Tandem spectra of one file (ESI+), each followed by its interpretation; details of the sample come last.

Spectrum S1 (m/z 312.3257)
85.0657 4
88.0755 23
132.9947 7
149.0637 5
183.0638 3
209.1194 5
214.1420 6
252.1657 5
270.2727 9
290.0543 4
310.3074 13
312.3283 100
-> Ion formula probably C20H42NO+. A better scan would help confirm this. Retention time: 680 s.

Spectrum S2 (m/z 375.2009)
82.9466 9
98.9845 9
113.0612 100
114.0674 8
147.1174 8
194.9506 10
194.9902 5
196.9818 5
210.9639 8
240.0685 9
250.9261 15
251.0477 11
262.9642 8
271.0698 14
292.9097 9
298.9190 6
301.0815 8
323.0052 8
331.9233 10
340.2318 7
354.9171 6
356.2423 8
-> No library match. No formula scored well. Retention time: 385 s.

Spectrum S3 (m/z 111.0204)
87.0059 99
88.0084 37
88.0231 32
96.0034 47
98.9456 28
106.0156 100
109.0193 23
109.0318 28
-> Ion formula probably C2H8O3P+. Some main peaks are unassigned, so the spectrum may be mixed. Retention time: 426 s.

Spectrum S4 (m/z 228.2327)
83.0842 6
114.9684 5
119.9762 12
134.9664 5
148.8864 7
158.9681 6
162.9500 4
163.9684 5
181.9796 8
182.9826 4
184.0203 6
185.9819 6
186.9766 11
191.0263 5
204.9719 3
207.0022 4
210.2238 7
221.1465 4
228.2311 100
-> Ion formula probably C14H30NO+. May be an in-source fragment. Retention time: 605 s.

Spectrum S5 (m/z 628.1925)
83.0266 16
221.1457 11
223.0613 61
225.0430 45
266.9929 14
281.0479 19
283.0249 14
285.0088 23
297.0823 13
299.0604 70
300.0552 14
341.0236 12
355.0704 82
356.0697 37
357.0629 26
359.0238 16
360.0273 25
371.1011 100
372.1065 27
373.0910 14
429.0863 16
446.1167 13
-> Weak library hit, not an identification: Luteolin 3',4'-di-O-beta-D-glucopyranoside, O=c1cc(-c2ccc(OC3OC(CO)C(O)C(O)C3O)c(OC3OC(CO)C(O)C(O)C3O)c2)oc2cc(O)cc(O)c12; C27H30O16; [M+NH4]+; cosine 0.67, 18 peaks. No formula scored well. Retention time: 691 s.

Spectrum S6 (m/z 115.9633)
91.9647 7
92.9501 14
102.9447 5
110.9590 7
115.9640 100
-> Reads as inorganic or metal-containing ion. A better scan would help confirm this. Estimated probability 0.76. Retention time: 561 s.

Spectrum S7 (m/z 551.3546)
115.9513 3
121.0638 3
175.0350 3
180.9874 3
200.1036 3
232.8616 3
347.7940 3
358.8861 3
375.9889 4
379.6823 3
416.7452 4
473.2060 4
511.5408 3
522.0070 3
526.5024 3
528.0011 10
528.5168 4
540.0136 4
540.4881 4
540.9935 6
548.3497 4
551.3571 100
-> Ion formula probably C29H52NaO8+. Another ion of the same compound would help confirm this. Retention time: 539 s.

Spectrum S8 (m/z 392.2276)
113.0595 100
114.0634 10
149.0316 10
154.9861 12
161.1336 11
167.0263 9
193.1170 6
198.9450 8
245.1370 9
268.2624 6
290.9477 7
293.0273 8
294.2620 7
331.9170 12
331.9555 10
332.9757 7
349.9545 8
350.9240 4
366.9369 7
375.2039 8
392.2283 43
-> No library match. Ranked ion formulas (unconfirmed): C18H34NO8+, score 0.60. Top candidate: [M+NH4]+ of C18H30O8. Under C18H34NO8+: peaks explained: 375.2039 C18H31O8+, 245.1370 C12H21O5+, 161.1336 C12H17+, 113.0595 C6H9O2+. Retention time: 385 s.

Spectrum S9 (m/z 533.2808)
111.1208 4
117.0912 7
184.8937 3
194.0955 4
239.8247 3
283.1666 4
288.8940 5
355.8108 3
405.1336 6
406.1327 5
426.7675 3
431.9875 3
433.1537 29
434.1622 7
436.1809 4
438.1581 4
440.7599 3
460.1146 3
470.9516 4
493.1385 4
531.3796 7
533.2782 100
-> Likely 2-Anilino-3-methyl-6-(dibutylamino)fluoran, CCCCN(CCCC)c1ccc2c(c1)Oc1cc(C)c(Nc3ccccc3)cc1C21OC(=O)c2ccccc21 or a close isomer (C35H36N2O3, [M+H]+). Retention time: 592 s.

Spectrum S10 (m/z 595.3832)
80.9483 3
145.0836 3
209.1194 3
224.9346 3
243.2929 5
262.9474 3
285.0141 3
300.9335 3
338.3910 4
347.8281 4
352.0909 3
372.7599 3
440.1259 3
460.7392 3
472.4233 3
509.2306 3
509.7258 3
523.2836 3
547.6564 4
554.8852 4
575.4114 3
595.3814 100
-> Ion formula probably C31H56NaO9+. Another ion of the same compound would help confirm this. Retention time: 539 s.

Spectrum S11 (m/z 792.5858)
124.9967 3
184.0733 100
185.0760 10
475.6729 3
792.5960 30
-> Probably PC O-38:6, C46H82NO7P, as [M+H]+. Estimated probability 0.74. Retention time: 666 s.
Annotated peaks: 184.0733 C5H15NO4P+; 792.5960 precursor

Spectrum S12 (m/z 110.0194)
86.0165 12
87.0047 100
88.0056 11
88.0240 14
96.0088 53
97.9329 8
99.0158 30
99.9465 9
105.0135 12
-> Reads as magnesium adduct ion (MgC2H7O2Na+). Estimated probability 0.81. Retention time: 391 s.

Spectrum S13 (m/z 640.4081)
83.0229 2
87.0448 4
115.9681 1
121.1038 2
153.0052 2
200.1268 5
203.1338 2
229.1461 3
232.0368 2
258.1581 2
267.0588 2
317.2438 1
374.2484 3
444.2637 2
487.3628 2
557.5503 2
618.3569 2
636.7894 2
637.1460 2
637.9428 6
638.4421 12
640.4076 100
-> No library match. No formula scored well. Retention time: 695 s.

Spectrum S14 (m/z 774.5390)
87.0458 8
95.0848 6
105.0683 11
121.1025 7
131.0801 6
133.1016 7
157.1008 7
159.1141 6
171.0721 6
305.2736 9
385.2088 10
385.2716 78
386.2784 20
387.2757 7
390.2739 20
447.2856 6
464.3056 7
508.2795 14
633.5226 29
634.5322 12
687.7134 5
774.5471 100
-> Probably PE O-40:8, C45H76NO7P, as [M+H]+. Estimated probability 0.75. Retention time: 681 s.
Annotated peaks: 95.0848 C7H11+; 121.1025 C9H13+; 133.1016 C10H13+; 157.1008 C12H13+; 447.2856 C23H44O6P+; 508.2795 C27H43NO6P+; 634.5322 C39H73NO3P+; 774.5471 precursor

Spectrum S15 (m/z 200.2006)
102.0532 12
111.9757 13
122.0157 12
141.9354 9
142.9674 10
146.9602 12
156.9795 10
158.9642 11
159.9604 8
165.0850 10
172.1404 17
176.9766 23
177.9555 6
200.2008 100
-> Ion formula probably C12H26NO+. A better scan would help confirm this. Some main peaks are unassigned, so the spectrum may be mixed. Retention time: 545 s.

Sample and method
Organism or sample type: Mus musculus
Mass spectrometer: Bruker impact HD (Q-TOF)
Material: urine
Time: embryonic day 17.5
Project: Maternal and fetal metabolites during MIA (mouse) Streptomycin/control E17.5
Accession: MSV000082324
